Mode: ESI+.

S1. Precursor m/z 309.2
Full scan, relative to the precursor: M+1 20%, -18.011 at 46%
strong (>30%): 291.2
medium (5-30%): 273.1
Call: Best ion formula, uncertain: C18H29O4+. This spectrum alone may not be enough to confirm it. It comes off at 70.1 min. Collision energy 35.

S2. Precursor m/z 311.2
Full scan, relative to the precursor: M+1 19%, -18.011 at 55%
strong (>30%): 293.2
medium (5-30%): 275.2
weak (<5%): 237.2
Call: Best ion formula, uncertain: C18H31O4+. This spectrum alone may not be enough to confirm it. It comes off at 74.3 min. Collision energy 35.

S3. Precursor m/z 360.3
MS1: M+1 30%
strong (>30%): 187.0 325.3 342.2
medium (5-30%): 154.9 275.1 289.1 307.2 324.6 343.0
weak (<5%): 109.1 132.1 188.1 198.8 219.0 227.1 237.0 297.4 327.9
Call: Best ion formula, uncertain: C19H38NO5+. This spectrum alone may not be enough to confirm it. It comes off at 69.6 min. Collision energy 35.

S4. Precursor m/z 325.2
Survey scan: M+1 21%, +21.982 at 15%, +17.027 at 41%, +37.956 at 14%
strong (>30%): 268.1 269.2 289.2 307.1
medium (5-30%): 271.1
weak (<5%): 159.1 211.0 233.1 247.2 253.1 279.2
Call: Best ion formula, uncertain: C18H29O5+. This spectrum alone may not be enough to confirm it. It comes off at 71.2 min. Collision energy 35.

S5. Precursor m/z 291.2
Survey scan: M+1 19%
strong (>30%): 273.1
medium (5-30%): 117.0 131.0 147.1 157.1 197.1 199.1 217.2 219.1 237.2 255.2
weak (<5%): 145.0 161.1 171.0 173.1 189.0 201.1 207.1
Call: Best ion formula, uncertain: C18H27O3+. This spectrum alone may not be enough to confirm it. It comes off at 70.6 min. Collision energy 35.

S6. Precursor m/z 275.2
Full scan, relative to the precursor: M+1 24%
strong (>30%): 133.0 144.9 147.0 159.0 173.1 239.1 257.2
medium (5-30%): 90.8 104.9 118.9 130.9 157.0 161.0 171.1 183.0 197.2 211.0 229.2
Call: Best ion formula, uncertain: C18H27O2+. This spectrum alone may not be enough to confirm it. It comes off at 67.7 min. Collision energy 35.

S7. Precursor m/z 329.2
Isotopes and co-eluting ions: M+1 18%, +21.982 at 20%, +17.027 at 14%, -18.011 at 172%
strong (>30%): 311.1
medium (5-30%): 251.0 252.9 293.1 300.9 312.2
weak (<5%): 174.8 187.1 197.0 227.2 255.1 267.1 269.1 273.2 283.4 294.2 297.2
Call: Best ion formula, uncertain: C18H33O5+. This spectrum alone may not be enough to confirm it. It comes off at 68.5 min. Collision energy 35.

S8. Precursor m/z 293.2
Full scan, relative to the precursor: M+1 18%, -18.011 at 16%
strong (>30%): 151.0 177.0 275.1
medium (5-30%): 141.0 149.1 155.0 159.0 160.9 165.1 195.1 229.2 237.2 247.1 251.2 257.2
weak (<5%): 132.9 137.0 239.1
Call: Best ion formula, uncertain: C18H29O3+. This spectrum alone may not be enough to confirm it. It comes off at 69.1 min. Collision energy 35.

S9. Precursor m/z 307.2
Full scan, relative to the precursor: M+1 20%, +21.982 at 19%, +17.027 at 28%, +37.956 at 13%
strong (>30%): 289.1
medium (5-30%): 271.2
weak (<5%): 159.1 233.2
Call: Best ion formula, uncertain: C18H27O4+. This spectrum alone may not be enough to confirm it. It comes off at 74.4 min. Collision energy 35.

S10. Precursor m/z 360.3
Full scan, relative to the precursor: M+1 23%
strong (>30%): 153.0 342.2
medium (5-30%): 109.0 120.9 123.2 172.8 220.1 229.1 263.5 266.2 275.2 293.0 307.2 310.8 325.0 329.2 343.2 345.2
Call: Best ion formula, uncertain: C19H38NO5+. This spectrum alone may not be enough to confirm it. It comes off at 67.4 min. Collision energy 35.

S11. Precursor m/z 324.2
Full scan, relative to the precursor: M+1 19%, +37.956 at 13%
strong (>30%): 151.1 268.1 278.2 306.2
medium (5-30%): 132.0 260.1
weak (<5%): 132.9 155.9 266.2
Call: Best ion formula, uncertain: C18H30NO4+. This spectrum alone may not be enough to confirm it. It comes off at 69.2 min. Collision energy 35.

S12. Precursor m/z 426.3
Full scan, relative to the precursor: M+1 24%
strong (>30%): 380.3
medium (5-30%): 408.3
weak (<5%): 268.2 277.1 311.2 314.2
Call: Best ion formula, uncertain: C24H44NO5+. This spectrum alone may not be enough to confirm it. It comes off at 68.7 min. Collision energy 35.

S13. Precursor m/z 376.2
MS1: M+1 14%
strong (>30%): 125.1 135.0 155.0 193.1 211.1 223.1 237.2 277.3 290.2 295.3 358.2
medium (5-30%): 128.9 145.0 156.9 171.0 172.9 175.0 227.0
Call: Best ion formula, uncertain: C18H34NO7+. This spectrum alone may not be enough to confirm it. It comes off at 70.4 min. Collision energy 35.

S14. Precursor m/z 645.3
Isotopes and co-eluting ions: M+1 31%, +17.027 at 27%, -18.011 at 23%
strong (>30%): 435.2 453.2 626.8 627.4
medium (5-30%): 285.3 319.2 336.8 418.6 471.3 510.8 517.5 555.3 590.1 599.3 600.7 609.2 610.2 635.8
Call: Best ion formula, uncertain: C35H41N4O8+. This spectrum alone may not be enough to confirm it. It comes off at 70.9 min. Collision energy 35.

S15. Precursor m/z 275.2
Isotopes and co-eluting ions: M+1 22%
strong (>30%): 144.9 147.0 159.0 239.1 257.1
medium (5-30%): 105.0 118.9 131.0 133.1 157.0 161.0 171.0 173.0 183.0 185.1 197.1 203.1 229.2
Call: Best ion formula, uncertain: C18H27O2+. This spectrum alone may not be enough to confirm it. It comes off at 66.9 min. Collision energy 35.

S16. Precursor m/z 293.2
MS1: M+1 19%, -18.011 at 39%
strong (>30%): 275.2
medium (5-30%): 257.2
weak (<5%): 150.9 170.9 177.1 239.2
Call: Best ion formula, uncertain: C18H29O3+. This spectrum alone may not be enough to confirm it. It comes off at 72.6 min. Collision energy 35.

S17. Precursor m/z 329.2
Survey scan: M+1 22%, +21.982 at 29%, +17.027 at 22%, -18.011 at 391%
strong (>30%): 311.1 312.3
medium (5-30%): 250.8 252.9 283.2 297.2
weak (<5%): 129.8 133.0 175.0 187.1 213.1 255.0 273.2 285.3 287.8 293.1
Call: Best ion formula, uncertain: C18H33O5+. This spectrum alone may not be enough to confirm it. It comes off at 69.0 min. Collision energy 35.

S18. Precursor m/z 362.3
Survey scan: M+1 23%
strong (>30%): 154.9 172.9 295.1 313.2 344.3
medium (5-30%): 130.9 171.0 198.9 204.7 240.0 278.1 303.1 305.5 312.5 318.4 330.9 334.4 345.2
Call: Best ion formula, uncertain: C19H40NO5+. This spectrum alone may not be enough to confirm it. It comes off at 71.2 min. Collision energy 35.

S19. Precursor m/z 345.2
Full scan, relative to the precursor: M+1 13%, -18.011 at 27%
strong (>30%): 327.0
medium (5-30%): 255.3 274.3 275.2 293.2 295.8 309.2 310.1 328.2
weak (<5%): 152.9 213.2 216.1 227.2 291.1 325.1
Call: Best ion formula, uncertain: C18H33O6+. This spectrum alone may not be enough to confirm it. It comes off at 71.7 min. Collision energy 35.

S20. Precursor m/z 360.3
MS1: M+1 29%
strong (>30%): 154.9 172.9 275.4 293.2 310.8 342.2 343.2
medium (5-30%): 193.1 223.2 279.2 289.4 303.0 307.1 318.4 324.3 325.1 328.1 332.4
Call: Best ion formula, uncertain: C19H38NO5+. This spectrum alone may not be enough to confirm it. It comes off at 67.9 min. Collision energy 35.

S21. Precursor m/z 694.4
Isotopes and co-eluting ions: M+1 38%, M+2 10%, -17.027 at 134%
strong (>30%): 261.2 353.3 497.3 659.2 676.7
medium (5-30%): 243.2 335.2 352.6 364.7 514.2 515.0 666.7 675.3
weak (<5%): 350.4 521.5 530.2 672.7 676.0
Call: Best ion formula, uncertain: C33H60NO14+. This spectrum alone may not be enough to confirm it. It comes off at 71.8 min. Collision energy 35.

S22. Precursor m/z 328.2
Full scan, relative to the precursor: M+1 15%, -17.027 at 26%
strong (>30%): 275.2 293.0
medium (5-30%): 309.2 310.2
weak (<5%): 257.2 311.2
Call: Best ion formula, uncertain: C18H34NO4+. This spectrum alone may not be enough to confirm it. It comes off at 72.4 min. Collision energy 35.

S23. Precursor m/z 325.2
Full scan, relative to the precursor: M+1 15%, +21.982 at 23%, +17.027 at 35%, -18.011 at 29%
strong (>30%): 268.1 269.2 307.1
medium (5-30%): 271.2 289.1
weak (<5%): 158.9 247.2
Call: Best ion formula, uncertain: C18H29O5+. This spectrum alone may not be enough to confirm it. It comes off at 70.3 min. Collision energy 35.

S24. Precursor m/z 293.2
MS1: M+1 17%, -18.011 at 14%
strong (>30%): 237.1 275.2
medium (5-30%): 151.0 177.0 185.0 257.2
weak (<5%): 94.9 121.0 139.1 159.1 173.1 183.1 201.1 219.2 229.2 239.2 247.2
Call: Best ion formula, uncertain: C18H29O3+. This spectrum alone may not be enough to confirm it. It comes off at 74.4 min. Collision energy 35.

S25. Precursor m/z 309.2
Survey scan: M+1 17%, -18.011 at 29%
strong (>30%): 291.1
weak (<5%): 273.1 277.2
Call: Best ion formula, uncertain: C18H29O4+. This spectrum alone may not be enough to confirm it. It comes off at 72.4 min. Collision energy 35.

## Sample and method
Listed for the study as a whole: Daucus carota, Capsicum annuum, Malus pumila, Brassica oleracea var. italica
Acquired on: LTQ-FT (Thermo Fisher Scientific)
This injection: tissue: fruit; isolate: KDRI2022_SE62_KP006; organism: Solanum melongena
Dataset: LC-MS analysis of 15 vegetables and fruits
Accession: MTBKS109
